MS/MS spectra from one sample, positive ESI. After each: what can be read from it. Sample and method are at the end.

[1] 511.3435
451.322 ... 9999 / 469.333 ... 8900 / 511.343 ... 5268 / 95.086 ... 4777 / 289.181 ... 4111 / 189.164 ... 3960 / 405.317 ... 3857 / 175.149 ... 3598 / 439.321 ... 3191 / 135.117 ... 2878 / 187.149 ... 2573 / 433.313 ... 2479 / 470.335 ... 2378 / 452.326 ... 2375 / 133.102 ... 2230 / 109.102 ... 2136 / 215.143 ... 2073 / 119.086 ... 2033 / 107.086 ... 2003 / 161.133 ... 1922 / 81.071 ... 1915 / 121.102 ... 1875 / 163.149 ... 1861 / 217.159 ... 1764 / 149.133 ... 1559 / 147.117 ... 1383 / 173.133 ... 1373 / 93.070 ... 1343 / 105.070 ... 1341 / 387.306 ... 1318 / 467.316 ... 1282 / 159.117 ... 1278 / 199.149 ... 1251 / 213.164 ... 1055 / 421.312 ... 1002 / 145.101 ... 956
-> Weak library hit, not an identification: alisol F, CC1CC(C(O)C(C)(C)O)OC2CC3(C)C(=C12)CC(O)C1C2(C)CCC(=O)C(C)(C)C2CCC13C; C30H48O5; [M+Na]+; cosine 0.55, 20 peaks. No formula scored well. Low-mass fragments fit 173.133 C13H17+, 163.149 C12H19+, 161.133 C12H17+, 149.133 C11H17+, 119.086 C9H11+, 109.102 C8H13+, 107.086 C8H11+, 105.070 C8H9+, 95.086 C7H11+, 93.070 C7H9+, 81.071 C6H9+. Observed at 360 s.

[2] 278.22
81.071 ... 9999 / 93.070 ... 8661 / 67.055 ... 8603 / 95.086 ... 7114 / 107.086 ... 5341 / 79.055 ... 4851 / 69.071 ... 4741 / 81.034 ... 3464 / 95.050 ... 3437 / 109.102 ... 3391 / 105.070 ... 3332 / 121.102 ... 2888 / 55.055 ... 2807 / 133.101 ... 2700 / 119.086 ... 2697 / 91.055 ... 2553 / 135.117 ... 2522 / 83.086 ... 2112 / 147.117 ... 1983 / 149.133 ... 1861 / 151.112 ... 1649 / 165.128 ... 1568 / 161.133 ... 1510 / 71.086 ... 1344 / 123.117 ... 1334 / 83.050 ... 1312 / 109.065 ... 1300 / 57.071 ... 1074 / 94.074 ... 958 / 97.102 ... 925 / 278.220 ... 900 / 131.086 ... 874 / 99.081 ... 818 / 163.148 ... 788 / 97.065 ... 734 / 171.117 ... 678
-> Ion formula probably C18H29O2+. What was isolated is the M+1 isotope of that ion. Observed at 360 s.

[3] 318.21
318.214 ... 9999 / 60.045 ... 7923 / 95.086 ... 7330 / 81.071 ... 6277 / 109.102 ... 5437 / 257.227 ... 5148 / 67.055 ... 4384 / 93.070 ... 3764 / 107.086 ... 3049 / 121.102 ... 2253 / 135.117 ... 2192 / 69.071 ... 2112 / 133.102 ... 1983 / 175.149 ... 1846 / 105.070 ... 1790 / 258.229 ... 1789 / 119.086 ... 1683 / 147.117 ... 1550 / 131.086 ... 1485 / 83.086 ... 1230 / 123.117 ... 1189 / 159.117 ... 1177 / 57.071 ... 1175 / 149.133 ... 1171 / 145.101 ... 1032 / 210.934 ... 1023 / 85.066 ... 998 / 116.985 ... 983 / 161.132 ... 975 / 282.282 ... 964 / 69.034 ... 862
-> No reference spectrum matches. No formula scored well. Low-mass fragments fit 109.102 C8H13+, 107.086 C8H11+, 105.070 C8H9+, 95.086 C7H11+, 93.070 C7H9+, 83.086 C6H11+, 81.071 C6H9+, 69.071 C5H9+, 67.055 C5H7+, 60.045 C2H6NO+, 57.071 C4H9+. Observed at 360 s.

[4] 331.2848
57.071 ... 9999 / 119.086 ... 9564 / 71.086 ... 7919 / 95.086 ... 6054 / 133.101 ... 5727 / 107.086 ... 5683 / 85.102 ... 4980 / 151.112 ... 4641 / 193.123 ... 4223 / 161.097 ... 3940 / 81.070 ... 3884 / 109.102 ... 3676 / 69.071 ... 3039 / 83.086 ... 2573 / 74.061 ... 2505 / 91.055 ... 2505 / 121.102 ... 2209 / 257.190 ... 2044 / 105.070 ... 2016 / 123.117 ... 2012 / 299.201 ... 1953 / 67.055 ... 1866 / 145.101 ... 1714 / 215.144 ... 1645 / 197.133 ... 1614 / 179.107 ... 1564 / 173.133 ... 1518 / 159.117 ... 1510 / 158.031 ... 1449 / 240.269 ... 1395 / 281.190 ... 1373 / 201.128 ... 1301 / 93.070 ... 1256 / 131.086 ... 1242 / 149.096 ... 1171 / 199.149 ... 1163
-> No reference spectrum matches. No formula scored well. Low-mass fragments fit 131.086 C10H11+, 119.086 C9H11+, 109.102 C8H13+, 107.086 C8H11+, 105.070 C8H9+, 95.086 C7H11+, 93.070 C7H9+, 91.055 C7H7+, 85.102 C6H13+, 83.086 C6H11+, 81.070 C6H9+, 74.061 C3H8NO+, 71.086 C5H11+, 69.071 C5H9+, 67.055 C5H7+, 57.071 C4H9+. Commonly read as 91.055 (benzyl or tropylium), though other structures fit. Observed at 360 s.

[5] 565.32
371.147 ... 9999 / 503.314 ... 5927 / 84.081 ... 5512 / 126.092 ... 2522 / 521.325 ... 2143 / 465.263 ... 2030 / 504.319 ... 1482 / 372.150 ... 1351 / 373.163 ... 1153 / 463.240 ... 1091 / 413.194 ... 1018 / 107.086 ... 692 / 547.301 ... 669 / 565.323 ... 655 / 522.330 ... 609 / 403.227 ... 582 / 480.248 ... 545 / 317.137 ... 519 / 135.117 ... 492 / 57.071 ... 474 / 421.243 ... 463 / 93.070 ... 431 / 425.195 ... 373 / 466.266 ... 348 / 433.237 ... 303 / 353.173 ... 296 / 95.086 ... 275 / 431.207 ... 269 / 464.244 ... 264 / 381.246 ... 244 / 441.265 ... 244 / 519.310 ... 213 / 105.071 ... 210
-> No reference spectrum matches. No formula scored well. Low-mass fragments fit 107.086 C8H11+, 84.081 C5H10N+. Commonly read as 84.081 (lysine or pipecolate immonium), though other structures fit. Observed at 361 s.

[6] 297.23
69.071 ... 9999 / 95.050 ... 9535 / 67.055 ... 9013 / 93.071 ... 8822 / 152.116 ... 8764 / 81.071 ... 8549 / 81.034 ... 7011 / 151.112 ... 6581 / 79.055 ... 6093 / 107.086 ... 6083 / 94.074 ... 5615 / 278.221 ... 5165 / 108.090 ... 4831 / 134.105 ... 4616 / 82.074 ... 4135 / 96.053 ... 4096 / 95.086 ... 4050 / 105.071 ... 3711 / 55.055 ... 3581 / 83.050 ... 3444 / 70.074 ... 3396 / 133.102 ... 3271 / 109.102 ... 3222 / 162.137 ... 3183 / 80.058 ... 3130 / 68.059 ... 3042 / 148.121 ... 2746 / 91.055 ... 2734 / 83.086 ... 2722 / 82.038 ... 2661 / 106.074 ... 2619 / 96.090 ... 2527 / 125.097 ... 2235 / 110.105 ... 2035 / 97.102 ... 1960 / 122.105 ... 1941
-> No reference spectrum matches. No formula scored well. Low-mass fragments fit 109.102 C8H13+, 107.086 C8H11+, 105.071 C8H9+, 97.102 C7H13+, 95.086 C7H11+, 93.071 C7H9+, 91.055 C7H7+, 83.086 C6H11+, 81.071 C6H9+, 81.034 C5H5O+, 79.055 C6H7+, 69.071 C5H9+, 67.055 C5H7+, 55.055 C4H7+. Commonly read as 91.055 (benzyl or tropylium), though other structures fit. Observed at 363 s.

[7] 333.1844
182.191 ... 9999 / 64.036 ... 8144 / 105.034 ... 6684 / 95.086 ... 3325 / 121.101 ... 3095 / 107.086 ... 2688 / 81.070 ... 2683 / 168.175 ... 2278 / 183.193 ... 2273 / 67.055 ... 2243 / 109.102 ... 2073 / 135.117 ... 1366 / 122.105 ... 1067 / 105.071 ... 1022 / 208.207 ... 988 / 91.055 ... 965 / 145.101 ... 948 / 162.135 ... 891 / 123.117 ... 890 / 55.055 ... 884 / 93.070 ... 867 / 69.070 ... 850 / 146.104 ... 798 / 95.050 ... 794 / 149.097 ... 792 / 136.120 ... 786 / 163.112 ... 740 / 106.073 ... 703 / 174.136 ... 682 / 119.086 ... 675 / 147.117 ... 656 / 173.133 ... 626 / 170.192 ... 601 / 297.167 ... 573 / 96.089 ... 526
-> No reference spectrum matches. No formula scored well. Low-mass fragments fit 173.133 C13H17+, 170.192 C11H24N+, 168.175 C11H22N+, 119.086 C9H11+, 109.102 C8H13+, 107.086 C8H11+, 105.071 C8H9+, 95.086 C7H11+, 93.070 C7H9+, 91.055 C7H7+, 81.070 C6H9+, 69.070 C5H9+, 67.055 C5H7+, 55.055 C4H7+. Observed at 363 s.

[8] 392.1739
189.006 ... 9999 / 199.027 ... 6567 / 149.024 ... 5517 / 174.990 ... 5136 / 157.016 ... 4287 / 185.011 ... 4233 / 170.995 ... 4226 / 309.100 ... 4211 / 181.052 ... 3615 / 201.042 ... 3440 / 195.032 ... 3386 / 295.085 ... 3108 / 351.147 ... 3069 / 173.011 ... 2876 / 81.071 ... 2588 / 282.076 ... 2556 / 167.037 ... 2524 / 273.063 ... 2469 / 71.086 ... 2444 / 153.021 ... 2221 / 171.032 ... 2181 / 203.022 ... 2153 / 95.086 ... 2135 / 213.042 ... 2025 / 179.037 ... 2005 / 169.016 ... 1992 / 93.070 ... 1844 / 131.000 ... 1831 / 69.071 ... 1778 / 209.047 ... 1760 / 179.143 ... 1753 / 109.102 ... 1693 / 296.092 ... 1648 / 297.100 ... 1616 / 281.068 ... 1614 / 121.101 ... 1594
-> Likely metal adduct ion. This scan alone may not settle the call. Observed at 364 s.

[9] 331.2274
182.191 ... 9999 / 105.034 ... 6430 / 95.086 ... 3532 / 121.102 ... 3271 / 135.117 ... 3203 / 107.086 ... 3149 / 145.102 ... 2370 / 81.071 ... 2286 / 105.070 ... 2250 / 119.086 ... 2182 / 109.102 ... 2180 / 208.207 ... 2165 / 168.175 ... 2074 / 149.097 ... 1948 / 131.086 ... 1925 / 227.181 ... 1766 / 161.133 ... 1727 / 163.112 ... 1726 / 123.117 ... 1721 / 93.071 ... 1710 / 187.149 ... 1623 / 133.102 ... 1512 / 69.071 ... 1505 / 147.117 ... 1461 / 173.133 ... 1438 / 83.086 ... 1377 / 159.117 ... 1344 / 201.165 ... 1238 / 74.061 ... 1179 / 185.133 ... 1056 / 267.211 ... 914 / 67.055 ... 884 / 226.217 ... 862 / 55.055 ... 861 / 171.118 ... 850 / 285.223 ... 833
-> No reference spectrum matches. No formula scored well. Low-mass fragments fit 173.133 C13H17+, 171.118 C13H15+, 168.175 C11H22N+, 161.133 C12H17+, 131.086 C10H11+, 119.086 C9H11+, 109.102 C8H13+, 107.086 C8H11+, 105.070 C8H9+, 95.086 C7H11+, 93.071 C7H9+, 83.086 C6H11+, 81.071 C6H9+, 74.061 C3H8NO+, 69.071 C5H9+, 67.055 C5H7+, 55.055 C4H7+. Observed at 364 s.

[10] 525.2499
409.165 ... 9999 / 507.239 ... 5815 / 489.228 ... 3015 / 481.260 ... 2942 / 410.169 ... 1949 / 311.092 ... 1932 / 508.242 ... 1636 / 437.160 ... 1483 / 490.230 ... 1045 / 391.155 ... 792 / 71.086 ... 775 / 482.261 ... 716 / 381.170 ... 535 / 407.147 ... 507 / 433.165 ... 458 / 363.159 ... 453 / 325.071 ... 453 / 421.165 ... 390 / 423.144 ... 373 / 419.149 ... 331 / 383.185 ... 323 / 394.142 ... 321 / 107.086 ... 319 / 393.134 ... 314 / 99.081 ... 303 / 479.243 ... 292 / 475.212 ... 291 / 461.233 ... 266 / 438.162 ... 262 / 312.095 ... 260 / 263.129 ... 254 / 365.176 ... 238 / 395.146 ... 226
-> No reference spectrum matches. No formula scored well. Low-mass fragments fit 71.086 C5H11+. Observed at 366 s.

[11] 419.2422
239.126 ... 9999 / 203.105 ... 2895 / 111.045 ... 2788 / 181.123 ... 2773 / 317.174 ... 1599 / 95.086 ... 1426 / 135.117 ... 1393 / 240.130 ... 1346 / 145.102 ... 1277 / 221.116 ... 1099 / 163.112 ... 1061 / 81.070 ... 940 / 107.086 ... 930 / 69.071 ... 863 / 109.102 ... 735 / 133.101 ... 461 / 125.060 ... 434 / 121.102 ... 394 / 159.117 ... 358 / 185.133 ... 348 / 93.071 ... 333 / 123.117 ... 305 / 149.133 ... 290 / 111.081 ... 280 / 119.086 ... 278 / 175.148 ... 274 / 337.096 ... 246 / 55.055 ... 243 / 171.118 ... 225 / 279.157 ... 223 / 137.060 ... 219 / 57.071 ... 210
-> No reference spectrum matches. No formula scored well. Low-mass fragments fit 109.102 C8H13+, 107.086 C8H11+, 95.086 C7H11+, 81.070 C6H9+, 69.071 C5H9+. Observed at 367 s.

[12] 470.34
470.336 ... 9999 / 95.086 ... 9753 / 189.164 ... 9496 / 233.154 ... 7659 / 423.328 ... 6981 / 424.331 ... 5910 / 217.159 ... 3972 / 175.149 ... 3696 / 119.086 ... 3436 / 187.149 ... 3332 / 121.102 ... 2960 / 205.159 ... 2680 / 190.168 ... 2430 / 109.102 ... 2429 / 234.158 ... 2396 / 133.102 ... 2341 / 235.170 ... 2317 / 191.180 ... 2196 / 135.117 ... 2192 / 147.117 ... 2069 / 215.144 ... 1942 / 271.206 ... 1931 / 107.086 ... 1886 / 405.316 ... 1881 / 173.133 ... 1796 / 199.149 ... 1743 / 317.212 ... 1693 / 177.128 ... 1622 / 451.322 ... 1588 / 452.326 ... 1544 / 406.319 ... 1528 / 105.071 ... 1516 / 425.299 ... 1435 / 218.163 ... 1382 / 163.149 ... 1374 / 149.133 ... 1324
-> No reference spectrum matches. No formula scored well. Low-mass fragments fit 173.133 C13H17+, 163.149 C12H19+, 149.133 C11H17+, 119.086 C9H11+, 109.102 C8H13+, 107.086 C8H11+, 105.071 C8H9+, 95.086 C7H11+. Observed at 367 s.

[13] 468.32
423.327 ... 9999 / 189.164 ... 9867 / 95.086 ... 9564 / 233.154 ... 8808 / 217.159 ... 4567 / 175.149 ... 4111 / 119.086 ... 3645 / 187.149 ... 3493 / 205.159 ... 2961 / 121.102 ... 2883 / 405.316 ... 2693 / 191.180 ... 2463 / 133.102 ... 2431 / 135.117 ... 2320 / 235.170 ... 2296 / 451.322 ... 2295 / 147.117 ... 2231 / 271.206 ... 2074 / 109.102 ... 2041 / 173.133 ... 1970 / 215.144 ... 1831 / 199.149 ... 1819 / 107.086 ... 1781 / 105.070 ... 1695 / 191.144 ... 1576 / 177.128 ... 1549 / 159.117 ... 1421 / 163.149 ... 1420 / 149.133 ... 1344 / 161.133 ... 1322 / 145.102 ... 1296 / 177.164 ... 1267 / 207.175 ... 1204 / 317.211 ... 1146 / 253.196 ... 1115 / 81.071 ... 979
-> Ion formula probably C30H43O4+. What was isolated is the M+1 isotope of that ion. Observed at 367 s.

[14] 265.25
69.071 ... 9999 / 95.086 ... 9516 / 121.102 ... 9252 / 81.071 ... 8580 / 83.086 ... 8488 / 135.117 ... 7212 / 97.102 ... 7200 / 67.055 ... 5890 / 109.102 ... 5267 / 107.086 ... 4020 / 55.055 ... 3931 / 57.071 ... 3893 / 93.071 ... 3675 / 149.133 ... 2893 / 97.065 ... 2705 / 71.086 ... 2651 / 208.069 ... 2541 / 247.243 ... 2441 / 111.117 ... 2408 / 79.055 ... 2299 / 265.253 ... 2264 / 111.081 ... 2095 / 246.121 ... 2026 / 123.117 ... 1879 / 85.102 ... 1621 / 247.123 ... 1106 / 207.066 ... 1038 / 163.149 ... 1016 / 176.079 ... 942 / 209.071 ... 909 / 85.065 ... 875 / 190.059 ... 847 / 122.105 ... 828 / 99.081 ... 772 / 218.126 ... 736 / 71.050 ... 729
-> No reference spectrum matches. No formula scored well. Low-mass fragments fit 85.102 C6H13+, 71.086 C5H11+, 57.071 C4H9+, 55.055 C4H7+. Observed at 367 s.

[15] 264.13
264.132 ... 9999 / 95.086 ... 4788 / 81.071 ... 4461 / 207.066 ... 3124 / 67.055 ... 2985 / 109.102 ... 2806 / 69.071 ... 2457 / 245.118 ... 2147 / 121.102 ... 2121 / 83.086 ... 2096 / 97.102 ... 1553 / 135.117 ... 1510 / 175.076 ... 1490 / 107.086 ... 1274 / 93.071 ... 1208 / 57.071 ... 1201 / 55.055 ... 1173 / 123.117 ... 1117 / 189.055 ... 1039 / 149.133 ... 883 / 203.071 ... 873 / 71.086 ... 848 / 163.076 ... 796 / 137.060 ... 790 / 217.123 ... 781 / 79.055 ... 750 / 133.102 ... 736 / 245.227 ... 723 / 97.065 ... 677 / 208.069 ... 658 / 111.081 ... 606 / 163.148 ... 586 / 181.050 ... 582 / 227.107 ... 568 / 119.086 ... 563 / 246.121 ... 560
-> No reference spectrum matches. No formula scored well. Low-mass fragments fit 57.071 C4H9+, 55.055 C4H7+. Observed at 370 s.

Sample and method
Organism or sample type: Euphorbiaceae
Instrument: Q-Exactive Plus
Preparation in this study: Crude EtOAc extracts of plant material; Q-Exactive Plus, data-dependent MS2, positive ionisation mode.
Extract: ethyl acetate
Setting: New Caledonia
Method: Q-Exactive Plus, ddMS2, positive mode
Material: plant crude extract
Project: New Caledonian Euphorbiaceae part1
Tags: euphorbiaceae, new-caledonia
Accession: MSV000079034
